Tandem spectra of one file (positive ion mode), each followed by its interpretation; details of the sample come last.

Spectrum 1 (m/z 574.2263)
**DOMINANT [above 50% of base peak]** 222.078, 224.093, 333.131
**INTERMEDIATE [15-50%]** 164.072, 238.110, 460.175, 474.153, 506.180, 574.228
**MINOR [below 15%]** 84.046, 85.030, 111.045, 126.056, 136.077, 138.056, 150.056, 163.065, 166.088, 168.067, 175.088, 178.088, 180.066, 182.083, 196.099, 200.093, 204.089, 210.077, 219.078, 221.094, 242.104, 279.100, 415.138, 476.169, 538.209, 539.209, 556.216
Formula candidates: C24H36N3O13+ (score 0.21, explains 100%). Precursor loses 2 H2O to 538.209. Low-mass fragments fit 168.067 C8H10NO3+, 111.045 C6H7O2+, 85.030 C4H5O2+, 84.046 C4H6NO+. tR 138 s.

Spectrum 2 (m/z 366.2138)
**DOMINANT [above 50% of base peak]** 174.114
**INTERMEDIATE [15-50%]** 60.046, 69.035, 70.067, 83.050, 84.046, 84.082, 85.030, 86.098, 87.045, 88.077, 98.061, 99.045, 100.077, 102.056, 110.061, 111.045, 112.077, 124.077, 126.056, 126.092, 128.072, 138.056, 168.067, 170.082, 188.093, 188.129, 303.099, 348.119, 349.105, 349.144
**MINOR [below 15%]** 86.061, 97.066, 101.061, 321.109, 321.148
Tentative composition C16H32NO8+. tR 142 s.
Peak formulas, by exact mass: 60.046 C2H6NO+; 69.035 C4H5O+; 70.067 C4H8N+; 83.050 C5H7O+; 84.046 C4H6NO+; 84.082 C5H10N+; 85.030 C4H5O2+; 86.061 C4H8NO+; 86.098 C5H12N+; 87.045 C4H7O2+; 88.077 C4H10NO+; 97.066 C6H9O+; 98.061 C5H8NO+; 99.045 C5H7O2+; 100.077 C5H10NO+; 101.061 C5H9O2+; 102.056 C4H8NO2+; 110.061 C6H8NO+; 111.045 C6H7O2+; 112.077 C6H10NO+; 124.077 C7H10NO+; 126.056 C6H8NO2+; 126.092 C7H12NO+; 128.072 C6H10NO2+; 138.056 C7H8NO2+; 168.067 C8H10NO3+; 170.082 C8H12NO3+; 174.114 C8H16NO3+; 188.093 C8H14NO4+; 188.129 C9H18NO3+

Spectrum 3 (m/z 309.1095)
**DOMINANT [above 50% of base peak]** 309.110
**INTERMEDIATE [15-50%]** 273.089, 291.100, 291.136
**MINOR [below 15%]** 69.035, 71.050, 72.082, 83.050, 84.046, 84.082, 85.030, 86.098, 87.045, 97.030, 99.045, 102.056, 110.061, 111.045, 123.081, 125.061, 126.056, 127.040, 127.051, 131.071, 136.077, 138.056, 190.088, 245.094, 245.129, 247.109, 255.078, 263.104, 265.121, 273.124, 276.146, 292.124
Ion C14H17N2O6+, likely [M+H]+ of C14H16N2O6; structure open. tR 138 s.
Peak formulas, by exact mass: 69.035 C4H5O+; 71.050 C4H7O+; 72.082 C4H10N+; 83.050 C5H7O+; 84.046 C4H6NO+; 84.082 C5H10N+; 85.030 C4H5O2+; 86.098 C5H12N+; 87.045 C4H7O2+; 97.030 C5H5O2+; 99.045 C5H7O2+; 102.056 C4H8NO2+; 110.061 C6H8NO+; 111.045 C6H7O2+; 125.061 C7H9O2+; 126.056 C6H8NO2+; 127.040 C6H7O3+; 127.051 C5H7N2O2+; 131.071 C6H11O3+; 136.077 C8H10NO+; 138.056 C7H8NO2+; 190.088 C11H12NO2+; 245.094 C13H13N2O3+; 247.109 C13H15N2O3+; 255.078 C14H11N2O3+; 263.104 C13H15N2O4+; 265.121 C13H17N2O4+; 273.089 C14H13N2O4+; 291.100 C14H15N2O5+; 309.110 C14H17N2O6+ (precursor)

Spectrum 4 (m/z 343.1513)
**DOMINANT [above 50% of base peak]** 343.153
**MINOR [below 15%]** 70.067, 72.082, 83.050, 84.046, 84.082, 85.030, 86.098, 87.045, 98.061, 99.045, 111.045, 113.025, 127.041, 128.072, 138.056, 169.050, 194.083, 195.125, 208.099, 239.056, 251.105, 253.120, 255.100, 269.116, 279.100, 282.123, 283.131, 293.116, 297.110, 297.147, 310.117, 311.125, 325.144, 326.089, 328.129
Ion C15H23N2O7+, likely [M+H]+ of C15H22N2O7; structure open. A better scan would help confirm this. tR 131 s.
Peak formulas, by exact mass: 70.067 C4H8N+; 72.082 C4H10N+; 83.050 C5H7O+; 84.046 C4H6NO+; 84.082 C5H10N+; 85.030 C4H5O2+; 86.098 C5H12N+; 87.045 C4H7O2+; 98.061 C5H8NO+; 99.045 C5H7O2+; 111.045 C6H7O2+; 113.025 C5H5O3+; 127.041 C6H7O3+; 128.072 C6H10NO2+; 138.056 C7H8NO2+; 169.050 C8H9O4+; 194.083 C10H12NO3+; 195.125 C8H19O5+; 208.099 C11H14NO3+; 239.056 C11H11O6+; 251.105 C12H15N2O4+; 253.120 C12H17N2O4+; 255.100 C11H15N2O5+; 269.116 C12H17N2O5+; 279.100 C13H15N2O5+; 282.123 C13H18N2O5+•; 283.131 C13H19N2O5+; 293.116 C14H17N2O5+; 297.110 C13H17N2O6+; 297.147 C14H21N2O5+; 310.117 C14H18N2O6+•; 325.144 C15H21N2O6+; 328.129 C14H20N2O7+•; 343.153 C15H23N2O7+ (precursor)

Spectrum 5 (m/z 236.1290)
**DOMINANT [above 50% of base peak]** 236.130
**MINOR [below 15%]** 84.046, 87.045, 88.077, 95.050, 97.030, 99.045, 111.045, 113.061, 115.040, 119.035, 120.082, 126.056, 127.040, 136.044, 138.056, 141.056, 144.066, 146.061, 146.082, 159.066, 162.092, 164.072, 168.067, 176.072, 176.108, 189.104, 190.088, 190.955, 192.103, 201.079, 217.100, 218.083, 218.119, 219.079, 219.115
Composition C13H18NO3+; not identified further. tR 135 s.
Peak formulas, by exact mass: 84.046 C4H6NO+; 87.045 C4H7O2+; 88.077 C4H10NO+; 95.050 C6H7O+; 97.030 C5H5O2+; 99.045 C5H7O2+; 111.045 C6H7O2+; 113.061 C6H9O2+; 115.040 C5H7O3+; 120.082 C8H10N+; 126.056 C6H8NO2+; 127.040 C6H7O3+; 138.056 C7H8NO2+; 141.056 C7H9O3+; 144.066 C6H10NO3+; 146.061 C9H8NO+; 146.082 C6H12NO3+; 162.092 C10H12NO+; 164.072 C9H10NO2+; 168.067 C8H10NO3+; 176.072 C10H10NO2+; 176.108 C11H14NO+; 190.088 C11H12NO2+; 192.103 C11H14NO2+; 218.119 C13H16NO2+; 236.130 C13H18NO3+ (precursor)

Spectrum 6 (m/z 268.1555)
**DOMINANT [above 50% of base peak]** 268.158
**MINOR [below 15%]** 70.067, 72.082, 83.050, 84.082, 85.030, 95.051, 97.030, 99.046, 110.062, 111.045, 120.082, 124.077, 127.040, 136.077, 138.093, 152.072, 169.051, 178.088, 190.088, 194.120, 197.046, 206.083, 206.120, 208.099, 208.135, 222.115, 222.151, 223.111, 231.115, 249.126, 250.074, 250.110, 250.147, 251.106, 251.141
Tentative composition C14H22NO4+. tR 138 s.
Peak formulas, by exact mass: 70.067 C4H8N+; 72.082 C4H10N+; 83.050 C5H7O+; 84.082 C5H10N+; 85.030 C4H5O2+; 95.051 C6H7O+; 97.030 C5H5O2+; 99.046 C5H7O2+; 110.062 C6H8NO+; 111.045 C6H7O2+; 120.082 C8H10N+; 124.077 C7H10NO+; 127.040 C6H7O3+; 136.077 C8H10NO+; 138.093 C8H12NO+; 152.072 C8H10NO2+; 169.051 C8H9O4+; 178.088 C10H12NO2+; 190.088 C11H12NO2+; 194.120 C11H16NO2+; 206.083 C11H12NO3+; 206.120 C12H16NO2+; 208.099 C11H14NO3+; 208.135 C12H18NO2+; 222.115 C12H16NO3+; 222.151 C13H20NO2+; 250.147 C14H20NO3+; 268.158 C14H22NO4+ (precursor)

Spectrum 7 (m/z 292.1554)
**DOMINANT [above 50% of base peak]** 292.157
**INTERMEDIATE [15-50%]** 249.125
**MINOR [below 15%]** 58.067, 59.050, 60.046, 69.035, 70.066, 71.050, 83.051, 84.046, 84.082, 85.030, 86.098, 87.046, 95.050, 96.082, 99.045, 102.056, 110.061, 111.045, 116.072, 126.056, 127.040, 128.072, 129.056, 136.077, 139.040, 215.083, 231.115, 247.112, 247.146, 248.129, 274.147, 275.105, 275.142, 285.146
Ion C16H22NO4+, likely [M+H]+ of C16H21NO4; structure open. A better scan would help confirm this. tR 141 s.
Peak formulas, by exact mass: 58.067 C3H8N+; 59.050 C3H7O+; 60.046 C2H6NO+; 69.035 C4H5O+; 70.066 C4H8N+; 71.050 C4H7O+; 83.051 C5H7O+; 84.046 C4H6NO+; 84.082 C5H10N+; 85.030 C4H5O2+; 86.098 C5H12N+; 87.046 C4H7O2+; 95.050 C6H7O+; 96.082 C6H10N+; 99.045 C5H7O2+; 102.056 C4H8NO2+; 110.061 C6H8NO+; 111.045 C6H7O2+; 116.072 C5H10NO2+; 126.056 C6H8NO2+; 127.040 C6H7O3+; 128.072 C6H10NO2+; 129.056 C6H9O3+; 136.077 C8H10NO+; 139.040 C7H7O3+; 274.147 C16H20NO3+; 292.157 C16H22NO4+ (precursor)

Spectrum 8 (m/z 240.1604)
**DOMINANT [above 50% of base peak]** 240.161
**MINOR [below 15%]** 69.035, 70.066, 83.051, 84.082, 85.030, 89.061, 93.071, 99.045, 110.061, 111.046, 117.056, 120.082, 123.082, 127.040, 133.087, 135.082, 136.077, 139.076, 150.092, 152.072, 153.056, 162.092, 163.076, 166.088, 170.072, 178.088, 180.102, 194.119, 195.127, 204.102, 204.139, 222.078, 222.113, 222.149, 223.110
Ion C13H22NO3+, likely [M+H]+ of C13H21NO3; structure open. tR 144 s.
Peak formulas, by exact mass: 69.035 C4H5O+; 70.066 C4H8N+; 83.051 C5H7O+; 84.082 C5H10N+; 85.030 C4H5O2+; 93.071 C7H9+; 99.045 C5H7O2+; 110.061 C6H8NO+; 111.046 C6H7O2+; 117.056 C5H9O3+; 120.082 C8H10N+; 127.040 C6H7O3+; 136.077 C8H10NO+; 139.076 C8H11O2+; 150.092 C9H12NO+; 152.072 C8H10NO2+; 153.056 C8H9O3+; 162.092 C10H12NO+; 163.076 C10H11O2+; 166.088 C9H12NO2+; 178.088 C10H12NO2+; 194.119 C11H16NO2+; 195.127 C11H17NO2+•; 204.139 C13H18NO+; 240.161 C13H22NO3+ (precursor)

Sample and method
Listed for the study as a whole: Synechococcus, environmental samples
MS platform: Q Exactive
Method: Pos mode, MS2
Material: marine DOM
Data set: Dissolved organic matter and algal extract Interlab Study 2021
Tags: Marine water, Phytoplankton
